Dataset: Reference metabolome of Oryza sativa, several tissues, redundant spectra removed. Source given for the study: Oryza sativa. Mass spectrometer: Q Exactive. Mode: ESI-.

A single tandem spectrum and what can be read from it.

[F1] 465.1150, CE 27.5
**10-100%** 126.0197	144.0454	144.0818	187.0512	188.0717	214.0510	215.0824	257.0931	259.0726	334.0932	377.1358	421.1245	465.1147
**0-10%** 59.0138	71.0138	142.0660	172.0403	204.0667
Ion formula probably C20H21N2O11-. Estimated probability 0.68.
Peak formulas, by exact mass: 465.1147: C20H21N2O11- precursor | 421.1245: C19H21N2O9- (CO2 lost) | 377.1358: C18H21N2O7- (C2O4 lost) | 334.0932: C16H16NO7- | 259.0726: C13H11N2O4- | 257.0931: C14H13N2O3- | 215.0824: C12H11N2O2- | 214.0510: C12H8NO3- | 204.0667: C11H10NO3- | 188.0717: C11H10NO2- | 187.0512: C10H7N2O2- | 172.0403: C10H6NO2- | 144.0818: C10H10N- | 144.0454: C9H6NO- | 142.0660: C10H8N- | 126.0197: C5H4NO3- | 71.0138: C3H3O2- | 59.0138: C2H3O2-
